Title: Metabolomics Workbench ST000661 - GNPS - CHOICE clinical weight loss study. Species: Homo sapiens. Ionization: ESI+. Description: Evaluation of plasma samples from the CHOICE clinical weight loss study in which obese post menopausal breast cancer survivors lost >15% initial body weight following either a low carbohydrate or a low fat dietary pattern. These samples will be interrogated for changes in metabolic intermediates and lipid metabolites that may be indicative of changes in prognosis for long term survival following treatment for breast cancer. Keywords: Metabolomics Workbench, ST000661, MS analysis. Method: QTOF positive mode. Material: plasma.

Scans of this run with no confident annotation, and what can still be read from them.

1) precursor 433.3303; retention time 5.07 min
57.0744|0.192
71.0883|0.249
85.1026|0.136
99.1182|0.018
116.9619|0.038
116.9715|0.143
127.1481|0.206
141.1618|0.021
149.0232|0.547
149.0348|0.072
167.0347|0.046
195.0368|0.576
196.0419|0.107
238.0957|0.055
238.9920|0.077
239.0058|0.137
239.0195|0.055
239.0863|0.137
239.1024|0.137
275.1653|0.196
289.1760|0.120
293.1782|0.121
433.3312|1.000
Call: Ion formula C27H45O4+; adduct and structure open. A better scan would help confirm this.

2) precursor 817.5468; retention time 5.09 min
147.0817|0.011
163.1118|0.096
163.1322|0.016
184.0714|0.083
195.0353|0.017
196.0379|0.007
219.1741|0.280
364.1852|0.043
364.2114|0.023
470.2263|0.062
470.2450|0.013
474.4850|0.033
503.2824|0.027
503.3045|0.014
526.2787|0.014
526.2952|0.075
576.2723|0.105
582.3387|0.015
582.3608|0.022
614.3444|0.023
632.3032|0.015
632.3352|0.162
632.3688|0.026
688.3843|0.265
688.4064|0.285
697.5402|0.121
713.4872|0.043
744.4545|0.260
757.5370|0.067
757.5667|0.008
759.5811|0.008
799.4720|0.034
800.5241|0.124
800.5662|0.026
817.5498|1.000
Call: Best ion formula, uncertain: C46H78N2O8P+. Another ion of the same compound would help confirm this.

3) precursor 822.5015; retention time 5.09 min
184.0724|0.078
184.0895|0.023
604.3332|0.085 C35H50NaO5P+•
638.4635|0.044
639.5023|0.087
698.5189|0.076
763.4932|0.111
805.5320|0.049
819.9023|0.033
822.5079|1.000 precursor
Call: Best ion formula, uncertain: C46H74NNaO8P+. Another ion of the same compound would help confirm this. Estimated probability 0.76.

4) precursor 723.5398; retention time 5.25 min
146.9814|0.009
500.4782|0.008
540.4744|0.246 C34H63NNaO2+
664.4669|0.326 C36H68NNaO6P+ (loss of C3H9N)
721.2554|0.008
723.5403|1.000 precursor
Call: Tentatively the lipid SM 34:2;O2 (C39H77N2O6P, [M+Na]+). Estimated probability 0.55.

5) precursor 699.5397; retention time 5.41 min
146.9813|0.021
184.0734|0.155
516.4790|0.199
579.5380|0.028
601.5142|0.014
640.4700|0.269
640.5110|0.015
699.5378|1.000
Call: Precursor loses C3H9N to 640.4700. Tentative formulas, best first: C37H77N2NaO6P+, score 0.44.

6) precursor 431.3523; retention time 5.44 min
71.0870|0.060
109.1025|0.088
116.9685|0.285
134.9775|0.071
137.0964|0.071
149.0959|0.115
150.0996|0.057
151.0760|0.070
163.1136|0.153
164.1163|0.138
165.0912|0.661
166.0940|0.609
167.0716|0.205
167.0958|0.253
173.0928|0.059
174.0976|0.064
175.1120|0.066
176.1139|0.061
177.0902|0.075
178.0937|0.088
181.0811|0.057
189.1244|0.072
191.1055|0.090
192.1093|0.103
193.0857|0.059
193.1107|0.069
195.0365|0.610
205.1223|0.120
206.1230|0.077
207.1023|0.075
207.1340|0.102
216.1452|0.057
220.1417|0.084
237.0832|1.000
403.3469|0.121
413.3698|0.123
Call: Best ion formula, uncertain: C28H47O3+. A better scan would help confirm this.

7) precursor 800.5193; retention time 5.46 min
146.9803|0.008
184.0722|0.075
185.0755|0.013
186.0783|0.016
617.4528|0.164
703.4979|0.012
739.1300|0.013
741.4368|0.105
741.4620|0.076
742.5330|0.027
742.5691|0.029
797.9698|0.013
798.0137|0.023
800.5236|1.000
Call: Likely formula C44H76NO8P ([M+Na]+, ion C44H76NNaO8P+).

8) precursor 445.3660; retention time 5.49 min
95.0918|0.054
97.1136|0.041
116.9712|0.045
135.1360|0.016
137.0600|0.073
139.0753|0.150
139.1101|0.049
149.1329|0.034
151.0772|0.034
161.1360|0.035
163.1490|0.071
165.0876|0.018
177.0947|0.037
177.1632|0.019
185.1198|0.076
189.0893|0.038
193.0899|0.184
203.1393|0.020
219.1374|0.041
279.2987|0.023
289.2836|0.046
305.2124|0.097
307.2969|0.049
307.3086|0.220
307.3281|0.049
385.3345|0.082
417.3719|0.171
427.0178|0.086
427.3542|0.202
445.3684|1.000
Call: Ion formula C29H49O3+; adduct and structure open. A better scan would help confirm this.

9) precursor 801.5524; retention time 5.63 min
203.1430|0.049 C14H19O+
219.1749|1.000 C15H23O+
219.8027|0.026
728.4620|0.057 C44H62N3O6+ (loss of C4H11N)
784.5255|0.298 C48H70N3O6+ (loss of NH3)
799.0014|0.030
801.5520|0.516 precursor
Call: [M+NH4]+ of C48H69N3O6; best candidate, uncertain: Irganox 3114, CC(C)(C)c1cc(Cn2c(=O)n(Cc3cc(C(C)(C)C)c(O)c(C(C)(C)C)c3)c(=O)n(Cc3cc(C(C)(C)C)c(O)c(C(C)(C)C)c3)c2=O)cc(C(C)(C)C)c1O. Estimated probability 0.66.
Structure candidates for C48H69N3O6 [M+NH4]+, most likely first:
0.66 Irganox 3114, CC(C)(C)c1cc(Cn2c(=O)n(Cc3cc(C(C)(C)C)c(O)c(C(C)(C)C)c3)c(=O)n(Cc3cc(C(C)(C)C)c(O)c(C(C)(C)C)c3)c2=O)cc(C(C)(C)C)c1O
0.34 something else

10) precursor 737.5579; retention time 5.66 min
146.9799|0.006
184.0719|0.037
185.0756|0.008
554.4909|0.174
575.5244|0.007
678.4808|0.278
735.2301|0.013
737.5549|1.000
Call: Ion formula C40H79N2NaO6P+; adduct and structure open.

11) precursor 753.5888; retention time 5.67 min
146.9812|0.022
184.0736|0.410 C5H15NO4P+
548.4736|0.047
548.5048|0.010
554.4987|0.014
569.4532|0.028
570.4581|0.148
693.4399|0.033
694.4488|0.180
751.1702|0.010
753.5893|1.000 precursor
Call: Likely formula C43H81N2O6P ([M+H]+, ion C43H82N2O6P+). Estimated probability 0.82.

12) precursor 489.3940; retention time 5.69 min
109.1003|0.026
125.1320|0.022
131.0864|0.092 C10H11+
137.0947|0.066
149.0939|0.088
165.0926|0.096
173.1360|0.026
177.0908|0.229 C11H13O2+
179.1054|0.036
189.1661|0.027
191.1424|0.048
205.1228|0.060 C13H17O2+
233.1521|0.072
275.2086|0.025
289.2220|0.025
303.2297|0.026
331.2601|0.040
345.2758|0.028
359.3016|0.056
373.3075|0.038
401.3754|0.069
411.3601|0.065
429.3722|1.000 C29H49O2+ (loss of C2H4O2)
429.4072|0.075
489.3928|0.934 precursor
Call: Ion formula C31H53O4+; adduct and structure open. A better scan would help confirm this. Estimated probability 0.90.

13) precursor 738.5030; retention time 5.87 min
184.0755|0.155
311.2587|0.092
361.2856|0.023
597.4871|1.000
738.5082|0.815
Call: Ion formula C41H73NO8P+; adduct and structure open.

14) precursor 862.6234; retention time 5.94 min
146.9774|0.024
184.0703|0.071
219.1752|0.024
252.2680|0.021
262.0453|0.027
264.2666|0.349
282.2750|0.033
408.2215|0.027
490.4884|0.051
502.5002|0.177 C34H64NO+
520.5091|1.000 C34H66NO2+
538.5094|0.112
538.5252|0.022
621.4844|0.022
700.5676|0.078
804.5511|0.316 C42H78NO13+ (loss of C4H10)
840.5685|0.029
844.6187|0.775 C46H86NO12+ (loss of H2O)
862.6242|0.719 precursor
Call: Tentatively the lipid Hex2Cer 34:1;O2 (C46H87NO13, [M+H]+). Estimated probability 0.65.

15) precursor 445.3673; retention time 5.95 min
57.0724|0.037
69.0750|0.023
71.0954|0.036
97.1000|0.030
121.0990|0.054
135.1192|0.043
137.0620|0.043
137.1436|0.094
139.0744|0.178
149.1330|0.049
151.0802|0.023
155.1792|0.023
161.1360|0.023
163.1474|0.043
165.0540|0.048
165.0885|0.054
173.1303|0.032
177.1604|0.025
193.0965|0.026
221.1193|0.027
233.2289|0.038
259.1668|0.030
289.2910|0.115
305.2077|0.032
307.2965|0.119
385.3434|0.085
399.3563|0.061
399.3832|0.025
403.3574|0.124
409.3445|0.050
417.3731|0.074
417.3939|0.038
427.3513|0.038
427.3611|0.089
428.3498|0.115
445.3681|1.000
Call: Best ion formula, uncertain: C29H49O3+.

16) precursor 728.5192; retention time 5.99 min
146.9800|0.019
146.9964|0.005
184.0731|0.153
523.4702|0.064 C31H64NaO4+
545.4485|0.115
545.4987|0.038
545.5242|0.024
573.4988|0.017
574.4958|0.007 C33H69NO4P+
587.4864|0.013
587.5198|0.010 C35H72O4P+
668.4944|0.023
669.4438|0.101
669.4938|0.105
669.6111|0.007
728.5189|1.000 precursor
Call: Best ion formula, uncertain: C38H76NNaO8P+. A better scan would help confirm this. Estimated probability 0.73.
